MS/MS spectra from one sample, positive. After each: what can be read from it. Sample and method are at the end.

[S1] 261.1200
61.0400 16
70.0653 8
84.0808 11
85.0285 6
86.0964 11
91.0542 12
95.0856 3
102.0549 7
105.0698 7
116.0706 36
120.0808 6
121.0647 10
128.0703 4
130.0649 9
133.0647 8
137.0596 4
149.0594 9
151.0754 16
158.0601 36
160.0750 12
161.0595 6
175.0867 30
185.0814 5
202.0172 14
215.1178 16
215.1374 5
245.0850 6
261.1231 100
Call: Fragments with one fitting formula: 116.0706 C5H10NO2+, 91.0542 C7H7+, 84.0808 C5H10N+. Often a marker: 91.0542 (benzyl or tropylium), 84.0808 (lysine or pipecolate immonium); isomers are possible. No formula scored well. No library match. Eluted at 1.6 min.

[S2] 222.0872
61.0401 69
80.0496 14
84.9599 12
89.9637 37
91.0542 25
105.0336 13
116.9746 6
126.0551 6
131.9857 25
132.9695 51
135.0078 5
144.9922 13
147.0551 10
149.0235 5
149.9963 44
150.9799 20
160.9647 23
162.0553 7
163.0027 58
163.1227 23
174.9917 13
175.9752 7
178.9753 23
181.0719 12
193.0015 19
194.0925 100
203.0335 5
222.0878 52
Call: Losses from the precursor: CO to 194.0925, C2H5NO2 to 147.0551. Ion formula probably C10H12N3O3+. Another ion of the same compound would help confirm this. Eluted at 1.7 min.

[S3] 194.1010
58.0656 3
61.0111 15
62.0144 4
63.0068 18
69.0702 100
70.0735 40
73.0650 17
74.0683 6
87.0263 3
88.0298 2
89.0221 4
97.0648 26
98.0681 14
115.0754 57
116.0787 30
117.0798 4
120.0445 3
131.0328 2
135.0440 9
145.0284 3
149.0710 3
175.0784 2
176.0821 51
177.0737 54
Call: Losses from the precursor: NH3 to 177.0737. Fragments with one fitting formula: 115.0754 C6H11O2+, 73.0650 C4H9O+, 69.0702 C5H9+. No formula scored well. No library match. Eluted at 1.7 min.

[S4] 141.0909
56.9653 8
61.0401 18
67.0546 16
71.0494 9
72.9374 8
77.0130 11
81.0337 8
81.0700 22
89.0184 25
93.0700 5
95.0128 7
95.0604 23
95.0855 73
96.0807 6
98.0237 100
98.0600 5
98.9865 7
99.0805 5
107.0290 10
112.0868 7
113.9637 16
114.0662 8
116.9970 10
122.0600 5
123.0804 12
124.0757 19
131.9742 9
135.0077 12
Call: Losses from the precursor: H2O to 123.0804, CH2O2 to 95.0855, C2H4O2 to 81.0700. Assigned ions: 123.0804 C8H11O+, 95.0855 C7H11+, 81.0700 C6H9+, 67.0546 C5H7+. Ion C8H13O2+, likely [M+H]+ of C8H12O2; structure open. Some main peaks are unassigned, so the spectrum may be mixed. Eluted at 1.7 min.

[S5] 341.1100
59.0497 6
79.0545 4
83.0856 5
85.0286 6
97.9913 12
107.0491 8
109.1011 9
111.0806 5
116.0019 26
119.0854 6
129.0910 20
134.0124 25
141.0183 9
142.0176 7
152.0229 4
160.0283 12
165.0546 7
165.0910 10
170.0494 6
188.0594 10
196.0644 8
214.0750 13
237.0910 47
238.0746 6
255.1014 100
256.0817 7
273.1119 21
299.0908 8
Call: Fragments with one fitting formula: 141.0183 C6H5O4+, 129.0910 C7H13O2+, 109.1011 C8H13+. No formula scored well. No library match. Eluted at 1.7 min.

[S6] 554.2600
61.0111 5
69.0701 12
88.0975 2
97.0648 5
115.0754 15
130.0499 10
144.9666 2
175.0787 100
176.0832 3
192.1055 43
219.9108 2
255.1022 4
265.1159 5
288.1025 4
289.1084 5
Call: Fragments with one fitting formula: 130.0499 C5H8NO3+, 115.0754 C6H11O2+, 69.0701 C5H9+. No formula scored well. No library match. Eluted at 1.7 min.

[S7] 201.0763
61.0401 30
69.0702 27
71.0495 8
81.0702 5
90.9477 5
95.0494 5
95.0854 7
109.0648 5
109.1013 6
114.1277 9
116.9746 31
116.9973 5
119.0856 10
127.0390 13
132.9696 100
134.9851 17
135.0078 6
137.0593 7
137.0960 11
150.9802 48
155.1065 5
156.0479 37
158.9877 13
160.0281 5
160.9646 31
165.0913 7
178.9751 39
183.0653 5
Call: Fragments with one fitting formula: 127.0390 C6H7O3+, 71.0495 C4H7O+, 69.0702 C5H9+. No formula scored well. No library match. Eluted at 1.8 min.

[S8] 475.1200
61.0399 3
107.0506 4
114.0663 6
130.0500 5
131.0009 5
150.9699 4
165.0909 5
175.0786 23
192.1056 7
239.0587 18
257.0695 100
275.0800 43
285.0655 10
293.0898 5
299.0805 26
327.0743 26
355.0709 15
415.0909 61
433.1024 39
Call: Fragments with one fitting formula: 130.0500 C5H8NO3+, 114.0663 C4H8N3O+. No formula scored well. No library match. Eluted at 1.8 min.

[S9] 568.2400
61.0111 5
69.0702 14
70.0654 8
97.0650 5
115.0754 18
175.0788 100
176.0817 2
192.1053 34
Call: Fragments with one fitting formula: 115.0754 C6H11O2+, 70.0654 C4H8N+, 69.0702 C5H9+. No formula scored well. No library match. Eluted at 1.8 min.

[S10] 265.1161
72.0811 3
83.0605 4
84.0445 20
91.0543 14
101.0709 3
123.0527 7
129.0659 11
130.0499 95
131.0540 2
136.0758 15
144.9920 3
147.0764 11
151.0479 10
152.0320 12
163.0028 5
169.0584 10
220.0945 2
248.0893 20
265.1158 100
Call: Losses from the precursor: NH3 to 248.0893. Ion C11H18N2NaO4+, likely [M+Na]+ of C11H18N2O4; structure open. A better scan would help confirm this. Eluted at 1.8 min.

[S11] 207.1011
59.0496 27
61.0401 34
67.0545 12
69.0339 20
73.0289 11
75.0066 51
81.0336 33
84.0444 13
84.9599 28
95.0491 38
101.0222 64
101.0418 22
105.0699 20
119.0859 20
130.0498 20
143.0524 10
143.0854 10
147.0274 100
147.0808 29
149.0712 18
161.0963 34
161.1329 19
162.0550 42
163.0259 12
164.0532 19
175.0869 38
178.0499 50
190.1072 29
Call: Losses from the precursor: CH2O2 to 161.0963, C2H4O2 to 147.0808, CH2O2 + H2O to 143.0854. Peaks explained: 161.0963 C11H13O+, 147.0808 C10H11O+, 95.0491 C6H7O+, 81.0336 C5H5O+. Ion formula probably C12H15O3+. Eluted at 1.8 min.

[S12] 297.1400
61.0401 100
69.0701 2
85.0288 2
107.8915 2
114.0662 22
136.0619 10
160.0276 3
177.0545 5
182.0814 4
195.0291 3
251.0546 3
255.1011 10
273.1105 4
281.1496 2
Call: Fragments with one fitting formula: 136.0619 C5H6N5+, 114.0662 C4H8N3O+. No formula scored well. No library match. Eluted at 1.8 min.

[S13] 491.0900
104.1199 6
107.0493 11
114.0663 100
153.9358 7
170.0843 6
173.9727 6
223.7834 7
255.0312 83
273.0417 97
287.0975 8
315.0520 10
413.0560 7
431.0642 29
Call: Fragments with one fitting formula: 114.0663 C4H8N3O+, 107.0493 C7H7O+. No formula scored well. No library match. Eluted at 1.9 min.

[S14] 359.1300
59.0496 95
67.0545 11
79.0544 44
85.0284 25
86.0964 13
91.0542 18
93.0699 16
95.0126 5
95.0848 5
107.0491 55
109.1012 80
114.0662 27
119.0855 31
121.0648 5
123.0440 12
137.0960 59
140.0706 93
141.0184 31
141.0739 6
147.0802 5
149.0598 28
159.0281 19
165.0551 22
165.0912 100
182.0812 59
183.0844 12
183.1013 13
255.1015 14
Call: Fragments with one fitting formula: 165.0912 C10H13O2+, 140.0706 C7H10NO2+, 59.0496 C3H7O+. Candidate ion formulas, none certain: C11H23N2O11+, score 0.12. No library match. Eluted at 1.9 min.

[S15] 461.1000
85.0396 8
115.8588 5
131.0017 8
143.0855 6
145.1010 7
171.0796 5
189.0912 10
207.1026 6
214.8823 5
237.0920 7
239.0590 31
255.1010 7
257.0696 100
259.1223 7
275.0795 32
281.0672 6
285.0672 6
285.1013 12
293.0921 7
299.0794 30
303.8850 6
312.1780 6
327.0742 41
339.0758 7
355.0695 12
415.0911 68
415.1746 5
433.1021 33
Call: Fragments with one fitting formula: 145.1010 C11H13+, 143.0855 C11H11+, 85.0396 C3H5N2O+. No formula scored well. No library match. Eluted at 1.9 min.

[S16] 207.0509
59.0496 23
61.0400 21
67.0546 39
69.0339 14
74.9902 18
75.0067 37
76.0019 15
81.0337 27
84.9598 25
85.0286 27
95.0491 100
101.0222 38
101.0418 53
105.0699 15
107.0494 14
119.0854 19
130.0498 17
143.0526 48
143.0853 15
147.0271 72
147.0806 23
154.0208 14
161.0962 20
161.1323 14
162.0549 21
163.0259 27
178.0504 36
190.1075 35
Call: Assigned ions: 143.0526 C7H11OS+, 101.0418 C5H9S+, 95.0491 C6H7O+. Ion formula probably C8H15O2S2+. Eluted at 1.9 min.

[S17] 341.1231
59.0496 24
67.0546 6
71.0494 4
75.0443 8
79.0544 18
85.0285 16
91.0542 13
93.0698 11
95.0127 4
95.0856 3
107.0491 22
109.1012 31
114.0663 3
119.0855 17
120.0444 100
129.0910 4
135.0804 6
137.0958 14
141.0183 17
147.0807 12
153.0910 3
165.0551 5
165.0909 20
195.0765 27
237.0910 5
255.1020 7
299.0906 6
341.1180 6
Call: Losses from the precursor: C6H8O6 to 165.0909. Ion formula probably C16H21O8+. Another ion of the same compound would help confirm this. Eluted at 1.9 min.

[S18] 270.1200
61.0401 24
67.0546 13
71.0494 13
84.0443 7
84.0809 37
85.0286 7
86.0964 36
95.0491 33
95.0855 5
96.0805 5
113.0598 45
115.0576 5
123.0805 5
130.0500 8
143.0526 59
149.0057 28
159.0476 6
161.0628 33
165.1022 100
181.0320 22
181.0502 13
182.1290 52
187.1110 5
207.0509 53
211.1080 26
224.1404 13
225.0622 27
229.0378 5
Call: Losses from the precursor: C2H7N to 225.0622. Fragments with one fitting formula: 165.1022 C9H13N2O+, 113.0598 C6H9O2+, 84.0809 C5H10N+. Often a marker: 84.0809 (lysine or pipecolate immonium); isomers are possible. No formula scored well. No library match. Eluted at 1.9 min.

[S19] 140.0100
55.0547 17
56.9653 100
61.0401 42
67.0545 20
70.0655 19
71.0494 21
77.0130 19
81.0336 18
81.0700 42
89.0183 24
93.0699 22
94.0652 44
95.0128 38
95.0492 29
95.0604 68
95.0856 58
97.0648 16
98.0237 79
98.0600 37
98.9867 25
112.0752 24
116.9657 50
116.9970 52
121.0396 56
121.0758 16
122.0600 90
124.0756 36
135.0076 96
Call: Ion formula probably C2H7NO4P+. This spectrum alone may not be enough to confirm it. Some main peaks are unassigned, so the spectrum may be mixed. Eluted at 1.9 min.

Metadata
Source: Homo sapiens
Instrument: Q Exactive
Preparation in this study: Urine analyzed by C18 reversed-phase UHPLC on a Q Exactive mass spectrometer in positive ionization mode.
This injection: clinical group: type 1 diabetes; material: urine; method: C18 RP-UHPLC positive mode, Q Exactive
Dataset: SEED Grants - - Urine
